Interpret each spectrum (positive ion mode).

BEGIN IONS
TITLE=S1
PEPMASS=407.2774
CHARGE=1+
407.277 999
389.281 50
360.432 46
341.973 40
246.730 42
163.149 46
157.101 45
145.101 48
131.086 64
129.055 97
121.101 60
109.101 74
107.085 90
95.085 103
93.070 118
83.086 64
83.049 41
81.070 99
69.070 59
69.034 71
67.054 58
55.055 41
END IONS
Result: Low-mass fragments fit 157.101 C12H13+, 145.101 C11H13+, 131.086 C10H11+, 129.055 C6H9O3+, 109.101 C8H13+, 107.085 C8H11+, 95.085 C7H11+, 93.070 C7H9+, 83.086 C6H11+, 83.049 C5H7O+, 81.070 C6H9+, 69.070 C5H9+, 69.034 C4H5O+, 67.054 C5H7+. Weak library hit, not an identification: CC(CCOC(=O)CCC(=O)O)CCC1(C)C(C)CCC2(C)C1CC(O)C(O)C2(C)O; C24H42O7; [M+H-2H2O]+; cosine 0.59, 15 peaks. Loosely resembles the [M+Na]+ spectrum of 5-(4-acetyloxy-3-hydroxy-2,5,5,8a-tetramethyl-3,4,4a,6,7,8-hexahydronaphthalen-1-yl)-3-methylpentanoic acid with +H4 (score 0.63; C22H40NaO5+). tR 375 s.

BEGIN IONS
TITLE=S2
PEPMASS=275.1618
275.162 999 precursor
257.190 82
161.132 56 C12H17+ (C3H7NaO3 lost)
159.117 110 C12H15+ (C3H9NaO3 lost)
149.096 58 C10H13O+ (C5H11NaO2 lost)
147.117 158 C11H15+ (C4H9NaO3 lost)
145.101 102 C11H13+ (C4H11NaO3 lost)
133.101 175
131.086 88 C10H11+ (C5H13NaO3 lost)
121.101 74
119.085 172 C9H11+ (C6H13NaO3 lost)
109.101 61 C8H13+ (C7H11NaO3 lost)
107.085 94 C8H11+ (C7H13NaO3 lost)
105.070 160 C8H9+ (C7H15NaO3 lost)
95.085 103 C7H11+ (C8H13NaO3 lost)
93.070 86 C7H9+ (C8H15NaO3 lost)
91.054 91 C7H7+ (C8H17NaO3 lost)
81.070 98 C6H9+ (C9H15NaO3 lost)
79.054 45 C6H7+ (C9H17NaO3 lost)
69.070 46 C5H9+
67.055 68 C5H7+
55.055 55 C4H7+
END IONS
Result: Best ion formula, uncertain: C15H24NaO3+. A better scan would help confirm this. Estimated probability 0.76. tR 359 s.

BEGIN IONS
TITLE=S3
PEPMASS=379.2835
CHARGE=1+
379.284 904 precursor
287.236 999 C20H31O+ (C3H8O3 lost)
269.225 257
189.164 238 C14H21+ (C9H18O4 lost)
175.148 245 C13H19+
171.117 198 C13H15+
161.132 260 C12H17+
147.117 423 C11H15+
145.101 257 C11H13+
135.117 231 C10H15+
133.102 449
121.101 447
119.085 338 C9H11+
109.101 197 C8H13+
107.086 285 C8H11+
105.070 276 C8H9+
95.086 424 C7H11+
93.070 359 C7H9+
81.070 366 C6H9+
79.054 253 C6H7+
69.070 210 C5H9+
67.055 277 C5H7+
END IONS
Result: C23H39O4+; most likely C23H38O4 as [M+H]+. No structure assigned. Class: Glycerolipids. Estimated probability 0.96. tR 376 s.

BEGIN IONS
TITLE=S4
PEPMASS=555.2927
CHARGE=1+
444.286 40
401.295 38
352.924 39
317.063 65 C9H18O10P+
313.273 611 C19H37O3+
239.237 92 C16H31O+
155.010 999 C3H8O5P+
129.825 33
109.101 120 C8H13+
98.984 189 H4O4P+
95.086 122 C7H11+
93.079 33
85.101 104 C6H13+
83.085 41 C6H11+
81.070 102 C6H9+
81.034 54 C5H5O+
71.086 136 C5H11+
69.070 54 C5H9+
57.070 170 C4H9+
END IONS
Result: Probably LPI 16:0, C25H49O12P, as [M+H-H2O]+. Estimated probability 0.82. tR 361 s.

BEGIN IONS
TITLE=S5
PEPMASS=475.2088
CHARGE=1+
475.208 999 precursor
406.908 35
265.120 46 C16H18NaO2+
262.907 38
233.078 69 C11H14NaO4+
189.089 304 C10H14NaO2+
173.132 84 C13H17+
151.039 58 C8H7O3+
147.117 38 C11H15+
145.100 37 C11H13+
137.060 90 C8H9O2+
136.895 27
121.101 33
119.086 35 C9H11+
109.101 52 C8H13+
107.085 32 C8H11+
95.085 69 C7H11+
93.977 29
81.070 63 C6H9+
75.902 28
69.070 36 C5H9+
60.072 29
END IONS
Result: Best ion formula, uncertain: C27H32NaO6+. Another ion of the same compound would help confirm this. Estimated probability 0.55. tR 374 s.

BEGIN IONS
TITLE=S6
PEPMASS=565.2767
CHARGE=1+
565.276 817 precursor
521.287 292 C30H42NaO6+ (CO2 lost)
358.165 455
285.146 999 C16H22NaO3+
277.138 99
267.133 70
228.057 85
156.036 87
149.011 70
137.060 92 C8H9O2+
121.101 58
119.085 381 C9H11+
107.085 72 C8H11+
95.085 98 C7H11+
60.074 47
58.937 54
END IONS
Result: [M+Na]+ of C31H42O8; best candidate, uncertain: Calbistrin C, CC(C=CC=C(C)C(O)C(C)C(=O)OC1CC(C)C=C2C=CC(C)(O)C(C)(C(=O)CCO)C21)=CC=CC(=O)O. Estimated probability 0.59. tR 333 s.
Structure candidates for C31H42O8 [M+Na]+, most likely first: Calbistrin C, CC(C=CC=C(C)C(O)C(C)C(=O)OC1CC(C)C=C2C=CC(C)(O)C(C)(C(=O)CCO)C21)=CC=CC(=O)O 59%; other 41%

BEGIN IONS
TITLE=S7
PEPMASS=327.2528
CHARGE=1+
309.243 264 C19H33O3+ (H2O lost)
235.206 515 C16H27O+ (C3H8O3 lost)
217.195 772 C16H25+ (C3H10O4 lost)
161.132 276 C12H17+ (C7H18O4 lost)
147.117 280 C11H15+ (C8H20O4 lost)
137.132 263 C10H17+ (C9H18O4 lost)
135.117 368 C10H15+ (C9H20O4 lost)
133.101 362
123.117 330 C9H15+
121.101 393
119.085 230 C9H11+
109.101 476 C8H13+
107.086 231 C8H11+
97.101 192 C7H13+
95.086 999 C7H11+
93.070 242 C7H9+
83.086 267 C6H11+
81.070 859 C6H9+
69.070 330 C5H9+
67.055 559 C5H7+
57.070 170 C4H9+
55.055 175 C4H7+
END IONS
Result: Tentatively the lipid MG 16:2 (C19H34O4, [M+H]+). Estimated probability 0.68. tR 347 s.

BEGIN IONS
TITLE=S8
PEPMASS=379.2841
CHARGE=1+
379.285 731 precursor
287.237 999 C20H31O+ (C3H8O3 lost)
269.226 198 C20H29+ (C3H10O4 lost)
189.164 150 C14H21+ (C9H18O4 lost)
175.148 221 C13H19+
173.132 156 C13H17+
163.148 195 C12H19+
161.132 298 C12H17+
149.133 226 C11H17+
147.117 194 C11H15+
145.101 143 C11H13+
135.117 210 C10H15+
133.101 267
121.101 384
119.085 281 C9H11+
109.101 229 C8H13+
107.085 218 C8H11+
105.070 165 C8H9+
95.085 314 C7H11+
93.070 277 C7H9+
81.070 253 C6H9+
67.055 188 C5H7+
END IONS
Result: C23H39O4+; most likely C23H38O4 as [M+H]+. No structure assigned. Class: Glycerolipids. Estimated probability 0.97. tR 353 s.

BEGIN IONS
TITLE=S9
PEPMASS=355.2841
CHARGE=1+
337.274 512 C21H37O3+ (H2O lost)
263.237 668 C18H31O+ (C3H8O3 lost)
245.226 739 C18H29+ (C3H10O4 lost)
175.148 237 C13H19+ (C8H20O4 lost)
163.148 287 C12H19+ (C9H20O4 lost)
161.132 274 C12H17+ (C9H22O4 lost)
149.132 290 C11H17+
147.117 246 C11H15+
135.117 309 C10H15+
133.101 275
123.117 397 C9H15+
121.101 468
109.101 671 C8H13+
107.085 288 C8H11+
97.101 349 C7H13+
95.085 999 C7H11+
93.070 270 C7H9+
83.086 453 C6H11+
81.070 991 C6H9+
69.070 481 C5H9+
67.055 555 C5H7+
55.055 218 C4H7+
END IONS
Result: C21H39O4+; most likely C21H38O4 as [M+H]+. No structure assigned. Estimated probability 0.97. tR 349 s.

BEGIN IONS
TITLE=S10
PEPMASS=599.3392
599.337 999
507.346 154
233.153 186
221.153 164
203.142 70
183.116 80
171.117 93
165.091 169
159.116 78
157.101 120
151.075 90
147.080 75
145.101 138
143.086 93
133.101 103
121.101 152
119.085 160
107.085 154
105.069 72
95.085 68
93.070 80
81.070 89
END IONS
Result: Low-mass fragments fit 171.117 C13H15+, 159.116 C12H15+, 157.101 C12H13+, 151.075 C9H11O2+, 145.101 C11H13+, 143.086 C11H11+, 119.085 C9H11+, 107.085 C8H11+, 105.069 C8H9+, 95.085 C7H11+, 93.070 C7H9+, 81.070 C6H9+. tR 372 s.

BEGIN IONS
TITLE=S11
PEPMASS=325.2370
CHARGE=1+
233.190 999 C16H25O+ (C3H8O3 lost)
215.179 597 C16H23+ (C3H10O4 lost)
205.195 189 C15H25+ (C4H8O4 lost)
191.179 695 C14H23+ (C5H10O4 lost)
159.117 182 C12H15+ (C7H18O4 lost)
149.132 288 C11H17+ (C8H16O4 lost)
149.096 224 C10H13O+ (C9H20O3 lost)
145.101 216 C11H13+ (C8H20O4 lost)
135.117 366 C10H15+ (C9H18O4 lost)
135.080 159 C9H11O+ (C10H22O3 lost)
133.101 155
131.085 223 C10H11+ (C9H22O4 lost)
129.054 140 C6H9O3+ (C13H24O lost)
123.117 145 C9H15+
121.101 388
109.101 198 C8H13+
107.085 348 C8H11+
95.085 317 C7H11+
93.070 436 C7H9+
81.070 376 C6H9+
79.054 220 C6H7+
67.055 257 C5H7+
END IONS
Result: Probably MG 16:3, C19H32O4, as [M+H]+. Estimated probability 0.86. tR 337 s.

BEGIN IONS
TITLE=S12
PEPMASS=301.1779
301.178 999 precursor
283.206 140
241.195 80
199.149 74 C15H19+ (C2H7NaO3 lost)
187.148 76 C14H19+ (C3H7NaO3 lost)
185.132 66 C14H17+ (C3H9NaO3 lost)
173.133 78 C13H17+ (C4H9NaO3 lost)
171.117 73 C13H15+ (C4H11NaO3 lost)
159.117 122 C12H15+ (C5H11NaO3 lost)
157.101 69 C12H13+ (C5H13NaO3 lost)
145.101 133 C11H13+ (C6H13NaO3 lost)
135.117 71 C10H15+ (C7H11NaO3 lost)
133.101 105
131.085 133 C10H11+ (C7H15NaO3 lost)
121.101 95
119.086 113 C9H11+ (C8H15NaO3 lost)
117.070 99 C9H9+ (C8H17NaO3 lost)
109.101 99 C8H13+ (C9H13NaO3 lost)
107.085 98 C8H11+ (C9H15NaO3 lost)
95.085 115 C7H11+
93.070 91 C7H9+
81.070 100 C6H9+
END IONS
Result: Best ion formula, uncertain: C17H26NaO3+. Estimated probability 0.60. tR 364 s.

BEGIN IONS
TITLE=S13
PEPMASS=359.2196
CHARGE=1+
359.219 999 precursor
341.209 84 C20H30NaO3+ (H2O lost)
299.162 41 C17H24NaO3+ (C3H8O lost)
267.211 78 C20H27+ (H5NaO4 lost)
187.112 40 C13H15O+ (C7H17NaO3 lost)
183.115 39
173.032 42
159.117 39 C12H15+
157.101 63 C12H13+
147.117 38 C11H15+
145.102 58 C11H13+
143.085 44 C11H11+
131.086 61 C10H11+
129.070 39 C10H9+
121.101 39
113.879 36
107.086 82 C8H11+
95.085 55 C7H11+
81.070 103 C6H9+
56.891 33
END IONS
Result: Best ion formula, uncertain: C20H32NaO4+. Estimated probability 0.60. tR 370 s.

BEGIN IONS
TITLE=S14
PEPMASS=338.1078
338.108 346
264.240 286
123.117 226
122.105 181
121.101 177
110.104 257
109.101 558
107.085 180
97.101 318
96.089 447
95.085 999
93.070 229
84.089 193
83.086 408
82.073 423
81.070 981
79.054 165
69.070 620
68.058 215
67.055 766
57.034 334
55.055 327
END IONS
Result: Best ion formula, uncertain: C18H18NaO5+. What was isolated is the M+1 isotope of that ion. Estimated probability 0.75. tR 351 s.

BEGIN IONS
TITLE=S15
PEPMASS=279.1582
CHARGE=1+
279.158 57 precursor
261.148 47 C16H21O3+ (H2O lost)
161.060 34
137.060 999 C8H9O2+ (C8H14O2 lost)
125.060 31
123.117 49 C9H15+ (C7H8O4 lost)
109.101 99 C8H13+ (C8H10O4 lost)
95.085 180 C7H11+ (C9H12O4 lost)
93.070 34
81.070 136 C6H9+ (C10H14O4 lost)
67.055 100 C5H7+
END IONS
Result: C16H23O4+; most likely C16H22O4 as [M+H]+. No structure assigned. Estimated probability 0.81. tR 372 s.

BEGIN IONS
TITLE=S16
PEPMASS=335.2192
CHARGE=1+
335.219 695 precursor
261.221 263 C18H29O+ (H3NaO3 lost)
243.211 238 C18H27+ (H5NaO4 lost)
161.132 179 C12H17+ (C6H15NaO4 lost)
149.132 257 C11H17+ (C7H15NaO4 lost)
147.117 185 C11H15+ (C7H17NaO4 lost)
135.117 387 C10H15+
133.101 212
131.085 155 C10H11+
123.117 216 C9H15+
121.101 438
119.086 194 C9H11+
109.101 511 C8H13+
107.085 377 C8H11+
105.070 172 C8H9+
95.085 965 C7H11+
93.070 487 C7H9+
81.070 999 C6H9+
79.054 307 C6H7+
69.070 205 C5H9+
67.055 730 C5H7+
57.034 311 C3H5O+
END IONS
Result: C18H32NaO4+; most likely C18H32O4 as [M+Na]+. No structure assigned. Estimated probability 0.76. tR 331 s.

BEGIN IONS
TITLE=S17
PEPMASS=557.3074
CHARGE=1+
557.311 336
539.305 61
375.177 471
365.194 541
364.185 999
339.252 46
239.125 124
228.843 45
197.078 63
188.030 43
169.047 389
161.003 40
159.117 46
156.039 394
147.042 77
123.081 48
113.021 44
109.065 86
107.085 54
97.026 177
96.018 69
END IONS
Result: Low-mass fragments fit 109.065 C7H9O+, 107.085 C8H11+. Formula candidates: C30H46NaO8+ (88% of fragment height). tR 348 s.

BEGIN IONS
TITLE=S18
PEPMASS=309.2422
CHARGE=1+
309.242 765 precursor
291.195 297
277.216 650 C18H29O2+ (CH4O lost)
161.132 314 C12H17+ (C7H16O3 lost)
135.117 433 C10H15+ (C9H18O3 lost)
133.101 482
121.101 446
119.085 288 C9H11+ (C10H22O3 lost)
109.101 670 C8H13+
107.085 505 C8H11+
105.070 302 C8H9+
99.080 424 C6H11O+
95.085 999 C7H11+
93.070 699 C7H9+
83.086 340 C6H11+
83.049 845 C5H7O+
81.070 946 C6H9+
79.054 429 C6H7+
71.086 494 C5H11+
69.070 493 C5H9+
67.055 573 C5H7+
55.055 316 C4H7+
END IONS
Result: Tentatively the lipid MG 16:2 (C19H34O4, [M+H-H2O]+). Estimated probability 0.55. tR 354 s.

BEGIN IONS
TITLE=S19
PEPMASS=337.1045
337.104 999 precursor
263.237 94
245.226 65
147.117 62 C11H15+ (C7H3NaO5 lost)
137.132 68
135.117 69 C10H15+
133.101 89
123.117 150
121.101 125
119.085 68 C9H11+
109.101 327 C8H13+
107.085 110 C8H11+
97.101 167 C7H13+
95.085 551 C7H11+
93.070 146 C7H9+
83.086 237 C6H11+
81.070 600 C6H9+
79.054 103 C6H7+
69.070 293 C5H9+
67.055 369 C5H7+
57.034 159 C3H5O+
55.055 151 C4H7+
END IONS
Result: C18H18NaO5+; most likely C18H18O5 as [M+Na]+. No structure assigned. Estimated probability 0.77. tR 349 s.

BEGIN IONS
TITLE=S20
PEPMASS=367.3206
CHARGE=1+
349.310 177 C23H41O2+ (H2O lost)
293.211 999
275.200 77
135.117 83 C10H15+
133.101 65
125.096 123 C8H13O+
121.101 130
109.101 177 C8H13+
107.085 128 C8H11+
99.080 223 C6H11O+
97.101 181 C7H13+
95.085 303 C7H11+
93.070 133 C7H9+
83.086 117 C6H11+
81.070 328 C6H9+
79.054 94 C6H7+
71.086 325 C5H11+
69.070 194 C5H9+
67.055 246 C5H7+
57.070 87 C4H9+
57.034 88 C3H5O+
55.055 137 C4H7+
END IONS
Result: C23H43O3+; most likely C23H42O3 as [M+H]+. No structure assigned. Estimated probability 0.71. tR 339 s.

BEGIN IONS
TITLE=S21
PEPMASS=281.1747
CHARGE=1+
267.160 126 C15H23O4+ (CH2 lost)
249.148 91 C15H21O3+ (CH4O lost)
213.127 31
203.142 30
137.060 329 C8H9O2+ (C8H16O2 lost)
133.065 999 C9H9O+ (C7H16O3 lost)
119.085 37
111.044 50 C6H7O2+ (C10H18O2 lost)
109.101 38
107.086 83 C8H11+ (C8H14O4 lost)
95.086 51 C7H11+ (C9H14O4 lost)
95.049 32
81.070 47 C6H9+
67.055 41 C5H7+
END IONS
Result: C16H25O4+; most likely C16H24O4 as [M+H]+. No structure assigned. Estimated probability 0.81. tR 368 s.

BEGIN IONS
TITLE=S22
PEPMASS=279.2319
279.232 482 precursor
261.221 83 C18H29O+ (H2O lost)
261.148 66
173.133 74
149.133 102 C11H17+ (C7H14O2 lost)
147.117 69 C11H15+ (C7H16O2 lost)
139.112 71 C9H15O+ (C9H16O lost)
137.133 83 C10H17+ (C8H14O2 lost)
137.096 282 C9H13O+ (C9H18O lost)
137.060 999 C8H9O2+ (C10H22 lost)
135.117 103 C10H15+ (C8H16O2 lost)
123.117 175 C9H15+ (C9H16O2 lost)
121.101 185
119.086 72 C9H11+ (C9H20O2 lost)
109.101 409 C8H13+ (C10H18O2 lost)
107.085 130 C8H11+ (C10H20O2 lost)
97.101 63 C7H13+ (C11H18O2 lost)
95.085 633 C7H11+ (C11H20O2 lost)
93.070 113 C7H9+ (C11H22O2 lost)
81.070 624 C6H9+ (C12H22O2 lost)
69.070 129 C5H9+
67.055 402 C5H7+
END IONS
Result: Probably FA 18:3, C18H30O2, as [M+H]+. Estimated probability 0.78. tR 375 s.

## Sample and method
Source given for the study: environmental samples
Instrument: Q Exactive
Study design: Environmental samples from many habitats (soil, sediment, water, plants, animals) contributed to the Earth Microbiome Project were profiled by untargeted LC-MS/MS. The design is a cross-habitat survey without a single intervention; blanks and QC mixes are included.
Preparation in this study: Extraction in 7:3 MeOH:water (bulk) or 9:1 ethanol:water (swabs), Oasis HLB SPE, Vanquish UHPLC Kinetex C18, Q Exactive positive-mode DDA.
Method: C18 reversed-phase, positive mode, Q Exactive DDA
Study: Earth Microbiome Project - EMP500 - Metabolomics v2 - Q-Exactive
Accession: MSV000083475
